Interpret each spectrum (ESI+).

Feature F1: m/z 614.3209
67.0545 15 C5H7+
81.0701 33 C6H9+
93.0700 7 C7H9+
95.0856 41 C7H11+
109.1012 34 C8H13+
121.1015 10 C9H13+
123.1167 14 C9H15+
125.0963 11 C8H13O+
137.1331 8 C10H17+
279.2315 76 C18H31O2+
280.2346 7
353.2689 100 C21H37O4+
354.2734 7
579.2828 17 C27H47O11S+ (loss of H2O + NH3)
Interpretation: Likely formula C27H48O12S ([M+NH4]+, ion C27H52NO12S+). Estimated probability 0.77. tR 3.6 min.

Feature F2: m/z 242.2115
55.0547 15 C4H7+
67.0546 19 C5H7+
69.0702 23 C5H9+
81.0701 41 C6H9+
83.0857 32 C6H11+
95.0856 60 C7H11+
97.1013 35 C7H13+
102.0915 22
107.0855 15 C8H11+
109.1014 43 C8H13+
123.1169 26 C9H15+
189.1641 35 C14H21+ (loss of 2 H2O + NH3)
207.1748 16 C14H23O+ (loss of H2O + NH3)
226.0814 100
Interpretation: Ion formula C14H28NO2+; adduct and structure open. Estimated probability 0.99. tR 3.6 min.

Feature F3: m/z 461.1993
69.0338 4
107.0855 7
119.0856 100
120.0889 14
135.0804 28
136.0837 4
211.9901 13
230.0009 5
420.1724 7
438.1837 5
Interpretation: Fragments with one fitting formula: 119.0856 C9H11+, 107.0855 C8H11+. tR 3.7 min.

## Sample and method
Source given for the study: environmental samples
Mass spectrometer: Q Exactive
Preparation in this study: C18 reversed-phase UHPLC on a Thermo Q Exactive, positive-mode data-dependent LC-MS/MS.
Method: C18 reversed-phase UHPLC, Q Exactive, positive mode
Dataset: EMP 500 Metabolomics
Keywords: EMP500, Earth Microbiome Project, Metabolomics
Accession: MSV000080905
